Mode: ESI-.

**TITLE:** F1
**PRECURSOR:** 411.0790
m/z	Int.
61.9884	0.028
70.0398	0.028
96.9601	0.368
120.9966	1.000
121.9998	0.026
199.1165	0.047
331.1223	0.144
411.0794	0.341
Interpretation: Formula candidates: C18H20ClN2O5S- 0.53; C15H23O9S2- 0.47. Top candidate: [M-H]- of C18H21ClN2O5S. If C18H20ClN2O5S-: peaks explained: 331.1223 C18H20ClN2O2-, 120.9966 C3H5O3S-, 96.9601 HO4S-. Mass differences fit SO3 to 331.1223. Collision energy 27.5.

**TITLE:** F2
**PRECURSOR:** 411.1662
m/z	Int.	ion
57.0345	0.075	C3H5O-
59.0139	0.055	C2H3O2-
60.9930	0.096	CHO3-
61.9884	0.031
81.0346	0.045	C5H5O-
83.0142	0.046	C4H3O2-
85.0295	0.044	C4H5O2-
88.9882	1.000	C2HO4-
96.9601	0.059
99.0453	0.096	C5H7O2-
101.0617	0.029
101.1094	0.033
123.0454	0.184	C7H7O2-
124.0537	0.031
125.0246	0.174	C6H5O3-
151.0406	0.035
153.0555	0.161	C8H9O3-
167.0351	0.355	C8H7O4-
192.9921	0.033
241.1803	0.076
311.2592	0.048
367.2459	0.052
367.2863	0.040
Interpretation: Ion C20H27O9-, likely [M-H]- of C20H28O9; structure open. Estimated probability 0.79. Collision energy 27.5.
Possible structures for C20H28O9 [M-H]- (probability): Trachyspic acid, CCCCCCCCCC1=COC2(CC(C(=O)O)C(CC(=O)O)(C(=O)O)O2)C1=O, p=0.31; something else, p=0.69

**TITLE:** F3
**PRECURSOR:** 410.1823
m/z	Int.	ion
61.9883	1.000
125.0244	0.056	C6H5O3-
347.1841	0.027
Interpretation: Ion formula probably C20H28NO8-. Estimated probability 0.53. Collision energy 27.5.

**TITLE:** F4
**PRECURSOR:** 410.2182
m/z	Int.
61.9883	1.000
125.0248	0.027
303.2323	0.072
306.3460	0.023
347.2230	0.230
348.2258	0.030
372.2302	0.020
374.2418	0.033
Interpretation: Ion formula probably C21H32NO7-. Estimated probability 0.57. Collision energy 27.5.

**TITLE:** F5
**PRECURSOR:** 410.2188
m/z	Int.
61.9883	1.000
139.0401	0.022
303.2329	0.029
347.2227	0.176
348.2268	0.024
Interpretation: Ion formula probably C21H32NO7-. Estimated probability 0.57. Collision energy 27.5.

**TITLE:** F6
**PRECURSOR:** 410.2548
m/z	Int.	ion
61.9883	1.000
109.0295	0.020
138.0327	0.027
151.0403	0.029
153.0560	0.032
166.0269	0.042
179.0352	0.060	C9H7O4-
193.0508	0.022
383.2609	0.027
Interpretation: Ion formula probably C22H36NO6-. Estimated probability 0.63. Collision energy 27.5.

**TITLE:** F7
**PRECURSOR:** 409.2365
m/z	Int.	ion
78.9591	0.747	O3P-
96.9698	0.057	H2O4P-
152.9960	1.000	C3H6O5P-
153.9995	0.021
171.0065	0.031
255.2335	0.025
409.2368	0.127	precursor
Interpretation: Likely the lipid LPA 16:0 (C19H39O7P, [M-H]-). Estimated probability 0.84. Collision energy 27.5.

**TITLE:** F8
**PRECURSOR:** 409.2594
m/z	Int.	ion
57.0345	0.019
59.0137	0.021	C2H3O2-
71.0503	0.039	C4H7O-
79.0189	0.017
81.0347	0.010
85.0296	0.022	C4H5O2-
95.0503	0.142	C6H7O-
97.0295	0.038	C5H5O2-
97.0658	0.015
99.0816	0.065	C6H11O-
123.0817	0.090	C8H11O-
124.0165	0.017
125.0243	0.012
139.0402	0.313	C7H7O3-
140.0432	0.014
141.1287	0.035	C9H17O-
152.0479	0.015
167.0714	0.492	C9H11O3-
168.0744	0.025
171.1388	0.016
175.1127	0.011
321.2073	0.041	C19H29O4- (loss of C4H8O2)
349.2006	0.012
409.2596	1.000	precursor
Interpretation: Ion formula probably C23H37O6-. Estimated probability 0.89. Collision energy 27.5.

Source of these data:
Species named by the depositors: Syzygium hancei
Instrument: Q Exactive
Data set: Reference metabolome of Syzygium hancei, several tissues, redundant spectra removed
